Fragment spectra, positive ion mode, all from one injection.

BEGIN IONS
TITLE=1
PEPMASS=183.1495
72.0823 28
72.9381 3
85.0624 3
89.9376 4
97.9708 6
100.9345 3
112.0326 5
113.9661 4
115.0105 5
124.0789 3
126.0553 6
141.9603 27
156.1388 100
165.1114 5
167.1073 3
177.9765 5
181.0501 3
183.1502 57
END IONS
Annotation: Losses from the precursor: HCN to 156.1388. Fragments with one fitting formula: 156.1388 C9H18NO+. No formula scored well. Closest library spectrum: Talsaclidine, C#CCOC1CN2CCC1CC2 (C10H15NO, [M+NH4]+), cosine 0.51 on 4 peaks; too weak to name it. RT = 3.0 min

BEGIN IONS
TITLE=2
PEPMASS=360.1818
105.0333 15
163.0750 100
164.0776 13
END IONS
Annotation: Tentatively Di(propylene glycol) dibenzoate, CC(COCC(C)OC(=O)c1ccccc1)OC(=O)c1ccccc1 (C20H22O5, [M+NH4]+). Class: Benzene and substituted derivatives. (p = 0.63). RT = 4.2 min.
Assigned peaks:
163.0750 = C10H11O2+ (C10H15NO3 lost)
105.0333 = C7H5O+
Structure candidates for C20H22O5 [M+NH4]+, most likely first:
Di(propylene glycol) dibenzoate, CC(COCC(C)OC(=O)c1ccccc1)OC(=O)c1ccccc1 (0.63)
2-(2-benzoyloxypropoxy)propyl benzoate, CC(COC(=O)c1ccccc1)OCC(C)OC(=O)c1ccccc1 (0.14)
2-(1-benzoyloxypropan-2-yloxy)propyl benzoate, CC(COC(=O)c1ccccc1)OC(C)COC(=O)c1ccccc1 (0.06)
3-(3-benzoyloxypropoxy)propyl benzoate, O=C(OCCCOCCCOC(=O)c1ccccc1)c1ccccc1 (0.04)
none of these (0.13)

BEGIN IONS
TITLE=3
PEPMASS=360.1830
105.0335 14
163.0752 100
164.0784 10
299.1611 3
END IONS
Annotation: Tentatively Di(propylene glycol) dibenzoate, CC(COCC(C)OC(=O)c1ccccc1)OC(=O)c1ccccc1 (C20H22O5, [M+NH4]+). Class: Benzene and substituted derivatives. (p = 0.63). RT = 4.2 min.
Assigned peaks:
163.0752 = C10H11O2+ (C10H15NO3 lost)
105.0335 = C7H5O+
Structure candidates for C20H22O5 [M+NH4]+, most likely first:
Di(propylene glycol) dibenzoate, CC(COCC(C)OC(=O)c1ccccc1)OC(=O)c1ccccc1 (0.63)
2-(2-benzoyloxypropoxy)propyl benzoate, CC(COC(=O)c1ccccc1)OCC(C)OC(=O)c1ccccc1 (0.14)
2-(1-benzoyloxypropan-2-yloxy)propyl benzoate, CC(COC(=O)c1ccccc1)OC(C)COC(=O)c1ccccc1 (0.06)
3-(3-benzoyloxypropoxy)propyl benzoate, O=C(OCCCOCCCOC(=O)c1ccccc1)c1ccccc1 (0.04)
none of these (0.13)

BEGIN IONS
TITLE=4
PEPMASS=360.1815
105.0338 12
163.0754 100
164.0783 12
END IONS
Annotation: Tentatively Di(propylene glycol) dibenzoate, CC(COCC(C)OC(=O)c1ccccc1)OC(=O)c1ccccc1 (C20H22O5, [M+NH4]+). (p = 0.63). RT = 4.2 min.
Assigned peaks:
163.0754 = C10H11O2+ (C10H15NO3 lost)
105.0338 = C7H5O+
Structure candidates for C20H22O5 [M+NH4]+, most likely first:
Di(propylene glycol) dibenzoate, CC(COCC(C)OC(=O)c1ccccc1)OC(=O)c1ccccc1 (0.63)
2-(2-benzoyloxypropoxy)propyl benzoate, CC(COC(=O)c1ccccc1)OCC(C)OC(=O)c1ccccc1 (0.14)
2-(1-benzoyloxypropan-2-yloxy)propyl benzoate, CC(COC(=O)c1ccccc1)OC(C)COC(=O)c1ccccc1 (0.06)
3-(3-benzoyloxypropoxy)propyl benzoate, O=C(OCCCOCCCOC(=O)c1ccccc1)c1ccccc1 (0.04)
none of these (0.13)

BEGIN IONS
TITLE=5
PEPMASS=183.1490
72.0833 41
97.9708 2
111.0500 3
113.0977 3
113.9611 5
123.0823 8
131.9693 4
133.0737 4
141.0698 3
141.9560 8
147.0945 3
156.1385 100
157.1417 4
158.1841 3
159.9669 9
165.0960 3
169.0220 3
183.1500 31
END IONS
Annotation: C10H19N2O+; most likely C10H18N2O as [M+H]+. No structure assigned. A better scan would help confirm this. (p = 0.92). RT = 2.9 min.
Assigned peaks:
183.1500 = C10H19N2O+ precursor
156.1385 = C9H18NO+ (HCN lost)
Structure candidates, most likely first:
N-(1-cyano-2-methylpropyl)-3-methylbutanamide, CC(C)CC(=O)NC(C#N)C(C)C as [M+H]+ (0.07)
Valrocemide, CCCC(CCC)C(=O)NCC(N)=O as [M+H-H2O]+ (0.04)
N-(1-cyano-2-methylpropyl)-2,2-dimethylpropanamide, CC(C)C(C#N)NC(=O)C(C)(C)C as [M+H]+ (0.03)
none of these (0.86)

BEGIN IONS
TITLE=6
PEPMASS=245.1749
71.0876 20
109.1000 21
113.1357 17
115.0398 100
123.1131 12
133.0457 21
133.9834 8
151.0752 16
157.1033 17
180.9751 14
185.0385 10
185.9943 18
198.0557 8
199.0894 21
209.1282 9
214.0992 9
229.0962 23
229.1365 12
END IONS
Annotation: Tentative composition C13H25O4+. Some main peaks are unassigned, so the spectrum may be mixed. RT = 4.0 min

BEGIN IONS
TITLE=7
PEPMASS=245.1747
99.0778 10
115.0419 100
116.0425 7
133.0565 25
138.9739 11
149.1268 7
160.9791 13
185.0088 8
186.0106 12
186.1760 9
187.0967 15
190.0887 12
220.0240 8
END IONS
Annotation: Composition C13H25O4+; not identified further. A better scan would help confirm this. Some main peaks are unassigned, so the spectrum may be mixed. RT = 3.8 min

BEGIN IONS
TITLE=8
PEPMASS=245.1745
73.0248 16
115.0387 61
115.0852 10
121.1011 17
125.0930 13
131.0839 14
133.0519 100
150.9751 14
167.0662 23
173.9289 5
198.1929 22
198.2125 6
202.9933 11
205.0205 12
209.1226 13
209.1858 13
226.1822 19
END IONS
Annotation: Tentative composition C13H25O4+. A better scan would help confirm this. Some main peaks are unassigned, so the spectrum may be mixed. RT = 3.9 min

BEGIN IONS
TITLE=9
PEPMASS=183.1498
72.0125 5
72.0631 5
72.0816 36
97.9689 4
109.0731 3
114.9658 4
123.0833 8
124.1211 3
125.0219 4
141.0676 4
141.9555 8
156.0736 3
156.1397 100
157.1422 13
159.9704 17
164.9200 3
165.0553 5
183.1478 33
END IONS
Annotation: Tentative composition C10H19N2O+. A better scan would help confirm this. RT = 2.9 min

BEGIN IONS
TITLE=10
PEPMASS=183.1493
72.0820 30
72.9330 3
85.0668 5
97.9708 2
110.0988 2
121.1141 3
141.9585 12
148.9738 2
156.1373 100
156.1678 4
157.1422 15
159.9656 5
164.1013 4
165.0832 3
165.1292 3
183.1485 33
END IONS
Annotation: C10H19N2O+; most likely C10H18N2O as [M+H]+. No structure assigned. A better scan would help confirm this. (p = 0.91). RT = 2.9 min.
Assigned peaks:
183.1485 = C10H19N2O+ precursor
156.1373 = C9H18NO+ (HCN lost)
Structure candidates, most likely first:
N-(1-cyano-2-methylpropyl)-3-methylbutanamide, CC(C)CC(=O)NC(C#N)C(C)C as [M+H]+ (0.07)
Valrocemide, CCCC(CCC)C(=O)NCC(N)=O as [M+H-H2O]+ (0.04)
N-(1-cyano-2-methylpropyl)-2,2-dimethylpropanamide, CC(C)C(C#N)NC(=O)C(C)(C)C as [M+H]+ (0.03)
none of these (0.86)

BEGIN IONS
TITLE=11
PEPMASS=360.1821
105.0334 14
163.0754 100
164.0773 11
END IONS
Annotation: Tentatively Di(propylene glycol) dibenzoate, CC(COCC(C)OC(=O)c1ccccc1)OC(=O)c1ccccc1 (C20H22O5, [M+NH4]+). (p = 0.63). RT = 4.1 min.
Assigned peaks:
163.0754 = C10H11O2+ (C10H15NO3 lost)
105.0334 = C7H5O+
Structure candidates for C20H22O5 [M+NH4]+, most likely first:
Di(propylene glycol) dibenzoate, CC(COCC(C)OC(=O)c1ccccc1)OC(=O)c1ccccc1 (0.63)
2-(2-benzoyloxypropoxy)propyl benzoate, CC(COC(=O)c1ccccc1)OCC(C)OC(=O)c1ccccc1 (0.14)
2-(1-benzoyloxypropan-2-yloxy)propyl benzoate, CC(COC(=O)c1ccccc1)OC(C)COC(=O)c1ccccc1 (0.06)
3-(3-benzoyloxypropoxy)propyl benzoate, O=C(OCCCOCCCOC(=O)c1ccccc1)c1ccccc1 (0.04)
none of these (0.13)

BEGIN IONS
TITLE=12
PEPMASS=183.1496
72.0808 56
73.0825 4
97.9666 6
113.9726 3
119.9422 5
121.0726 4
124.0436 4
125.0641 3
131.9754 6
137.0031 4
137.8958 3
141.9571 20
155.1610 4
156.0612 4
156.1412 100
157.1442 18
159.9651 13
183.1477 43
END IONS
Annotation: Composition C10H19N2O+; not identified further. A better scan would help confirm this. Some main peaks are unassigned, so the spectrum may be mixed. RT = 2.9 min

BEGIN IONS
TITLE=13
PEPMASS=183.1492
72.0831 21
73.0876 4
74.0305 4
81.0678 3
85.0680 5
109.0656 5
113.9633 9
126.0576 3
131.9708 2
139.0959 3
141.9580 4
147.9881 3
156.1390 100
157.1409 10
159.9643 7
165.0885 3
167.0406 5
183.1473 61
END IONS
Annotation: C10H19N2O+; most likely C10H18N2O as [M+H]+. No structure assigned. A better scan would help confirm this. (p = 0.92). RT = 2.8 min.
Assigned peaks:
183.1473 = C10H19N2O+ precursor
156.1390 = C9H18NO+ (HCN lost)
109.0656 = C7H9O+ (C3H10N2 lost)
Structure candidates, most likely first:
N-(1-cyano-2-methylpropyl)-3-methylbutanamide, CC(C)CC(=O)NC(C#N)C(C)C as [M+H]+ (0.07)
Valrocemide, CCCC(CCC)C(=O)NCC(N)=O as [M+H-H2O]+ (0.04)
N-(1-cyano-2-methylpropyl)-2,2-dimethylpropanamide, CC(C)C(C#N)NC(=O)C(C)(C)C as [M+H]+ (0.03)
none of these (0.86)

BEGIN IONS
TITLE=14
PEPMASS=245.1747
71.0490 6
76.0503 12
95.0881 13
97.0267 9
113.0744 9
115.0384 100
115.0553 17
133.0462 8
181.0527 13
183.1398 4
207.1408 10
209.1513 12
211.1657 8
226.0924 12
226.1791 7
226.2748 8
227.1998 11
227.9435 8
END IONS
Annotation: Tentative composition C13H25O4+. RT = 3.8 min

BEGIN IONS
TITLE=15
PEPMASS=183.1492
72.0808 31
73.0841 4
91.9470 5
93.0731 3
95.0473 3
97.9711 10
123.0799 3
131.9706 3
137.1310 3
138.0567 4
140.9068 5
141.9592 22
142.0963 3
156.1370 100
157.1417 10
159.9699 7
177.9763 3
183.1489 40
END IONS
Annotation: C10H19N2O+; most likely C10H18N2O as [M+H]+. No structure assigned. A better scan would help confirm this. (p = 0.92). RT = 2.9 min.
Assigned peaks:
183.1489 = C10H19N2O+ precursor
156.1370 = C9H18NO+ (HCN lost)
72.0808 = C4H10N+ (C6H9NO lost)
Structure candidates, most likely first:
N-(1-cyano-2-methylpropyl)-3-methylbutanamide, CC(C)CC(=O)NC(C#N)C(C)C as [M+H]+ (0.07)
Valrocemide, CCCC(CCC)C(=O)NCC(N)=O as [M+H-H2O]+ (0.04)
N-(1-cyano-2-methylpropyl)-2,2-dimethylpropanamide, CC(C)C(C#N)NC(=O)C(C)(C)C as [M+H]+ (0.03)
none of these (0.86)

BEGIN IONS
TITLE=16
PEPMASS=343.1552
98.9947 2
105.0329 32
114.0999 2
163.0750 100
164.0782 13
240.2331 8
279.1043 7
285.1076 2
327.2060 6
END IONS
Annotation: No formula scored well. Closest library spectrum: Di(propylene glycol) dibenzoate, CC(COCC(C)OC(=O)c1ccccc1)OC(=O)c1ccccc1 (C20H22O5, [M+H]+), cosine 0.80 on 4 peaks; too weak to name it. RT = 4.2 min

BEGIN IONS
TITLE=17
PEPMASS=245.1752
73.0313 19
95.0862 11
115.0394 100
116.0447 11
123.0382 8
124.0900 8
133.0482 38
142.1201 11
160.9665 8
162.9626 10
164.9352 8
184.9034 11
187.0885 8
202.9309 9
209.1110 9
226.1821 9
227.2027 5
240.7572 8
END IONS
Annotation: Tentative composition C13H25O4+. (p = 0.80). RT = 3.9 min.
Assigned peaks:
133.0482 = C5H9O4+ (C8H16 lost)
115.0394 = C5H7O3+ (C8H18O lost)
95.0862 = C7H11+ (C6H14O4 lost)
Structure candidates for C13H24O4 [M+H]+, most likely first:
ditert-butyl pentanedioate, CC(C)(C)OC(=O)CCCC(=O)OC(C)(C)C (0.16)
dibutyl pentanedioate, CCCCOC(=O)CCCC(=O)OCCCC (0.07)
none of these (0.77)

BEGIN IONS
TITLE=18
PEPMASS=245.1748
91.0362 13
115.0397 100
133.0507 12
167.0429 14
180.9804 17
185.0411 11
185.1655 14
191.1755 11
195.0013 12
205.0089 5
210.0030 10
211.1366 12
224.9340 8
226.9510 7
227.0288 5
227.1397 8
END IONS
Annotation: Tentative composition C13H25O4+. RT = 3.8 min

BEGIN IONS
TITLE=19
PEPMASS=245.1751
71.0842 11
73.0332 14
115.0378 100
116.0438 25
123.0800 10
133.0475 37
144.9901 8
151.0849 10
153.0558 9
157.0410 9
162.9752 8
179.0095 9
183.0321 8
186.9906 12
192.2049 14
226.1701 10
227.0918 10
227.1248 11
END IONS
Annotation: C13H25O4+; most likely C13H24O4 as [M+H]+. No structure assigned. RT = 3.9 min

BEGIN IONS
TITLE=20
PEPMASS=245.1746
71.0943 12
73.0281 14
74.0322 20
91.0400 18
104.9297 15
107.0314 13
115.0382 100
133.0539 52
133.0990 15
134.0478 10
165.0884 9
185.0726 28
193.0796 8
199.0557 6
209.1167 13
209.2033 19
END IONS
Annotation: Tentative composition C13H25O4+. Some main peaks are unassigned, so the spectrum may be mixed. RT = 3.9 min

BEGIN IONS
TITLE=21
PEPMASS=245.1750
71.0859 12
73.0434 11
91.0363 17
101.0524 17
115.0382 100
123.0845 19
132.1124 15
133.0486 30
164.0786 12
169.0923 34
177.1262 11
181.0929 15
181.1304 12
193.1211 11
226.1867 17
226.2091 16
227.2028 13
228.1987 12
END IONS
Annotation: Tentative composition C13H25O4+. Some main peaks are unassigned, so the spectrum may be mixed. RT = 3.9 min

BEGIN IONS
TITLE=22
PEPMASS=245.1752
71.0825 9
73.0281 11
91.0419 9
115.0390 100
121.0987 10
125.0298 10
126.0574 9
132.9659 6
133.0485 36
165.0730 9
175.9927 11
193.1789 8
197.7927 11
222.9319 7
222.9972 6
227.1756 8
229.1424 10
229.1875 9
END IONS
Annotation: C13H25O4+; most likely C13H24O4 as [M+H]+. No structure assigned. (p = 0.88). RT = 3.9 min.
Assigned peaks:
229.1424 = C12H21O4+ (CH4 lost)
133.0485 = C5H9O4+ (C8H16 lost)
115.0390 = C5H7O3+ (C8H18O lost)
73.0281 = C3H5O2+ (C10H20O2 lost)

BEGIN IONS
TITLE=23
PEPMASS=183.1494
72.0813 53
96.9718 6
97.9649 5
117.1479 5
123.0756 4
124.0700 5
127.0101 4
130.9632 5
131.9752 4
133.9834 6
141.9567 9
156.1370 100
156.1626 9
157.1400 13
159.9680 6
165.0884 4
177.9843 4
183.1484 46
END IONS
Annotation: C10H19N2O+; most likely C10H18N2O as [M+H]+. No structure assigned. A better scan would help confirm this. (p = 0.92). RT = 2.8 min.
Assigned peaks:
183.1484 = C10H19N2O+ precursor
156.1370 = C9H18NO+ (HCN lost)
72.0813 = C4H10N+ (C6H9NO lost)
Structure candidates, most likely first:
N-(1-cyano-2-methylpropyl)-3-methylbutanamide, CC(C)CC(=O)NC(C#N)C(C)C as [M+H]+ (0.07)
Valrocemide, CCCC(CCC)C(=O)NCC(N)=O as [M+H-H2O]+ (0.04)
N-(1-cyano-2-methylpropyl)-2,2-dimethylpropanamide, CC(C)C(C#N)NC(=O)C(C)(C)C as [M+H]+ (0.03)
none of these (0.86)

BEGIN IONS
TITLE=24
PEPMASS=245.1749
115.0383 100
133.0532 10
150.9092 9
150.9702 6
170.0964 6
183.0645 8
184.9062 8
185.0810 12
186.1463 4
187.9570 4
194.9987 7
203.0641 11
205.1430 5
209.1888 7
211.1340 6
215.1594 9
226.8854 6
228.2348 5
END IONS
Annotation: Tentative composition C13H25O4+. (p = 0.79). RT = 3.9 min.
Assigned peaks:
205.1430 = C10H21O4+ (C3H4 lost)
115.0383 = C5H7O3+ (C8H18O lost)
Structure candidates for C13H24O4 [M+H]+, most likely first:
ditert-butyl pentanedioate, CC(C)(C)OC(=O)CCCC(=O)OC(C)(C)C (0.16)
dibutyl pentanedioate, CCCCOC(=O)CCCC(=O)OCCCC (0.09)
none of these (0.75)

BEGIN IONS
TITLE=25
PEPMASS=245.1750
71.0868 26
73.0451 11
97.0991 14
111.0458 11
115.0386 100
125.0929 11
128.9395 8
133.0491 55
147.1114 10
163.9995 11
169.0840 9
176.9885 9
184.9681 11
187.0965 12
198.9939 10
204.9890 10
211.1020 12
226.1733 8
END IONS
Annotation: C13H25O4+; most likely C13H24O4 as [M+H]+. No structure assigned. (p = 0.79). RT = 3.9 min.
Assigned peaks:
187.0965 = C9H15O4+ (C4H10 lost)
133.0491 = C5H9O4+ (C8H16 lost)
115.0386 = C5H7O3+ (C8H18O lost)

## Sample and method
Source: Euphorbia hirta
Instrument: Maxis II q-TOF
Preparation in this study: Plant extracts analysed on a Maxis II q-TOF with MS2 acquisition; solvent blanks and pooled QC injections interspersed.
Material: stem
Project: Various plant parts
Accession: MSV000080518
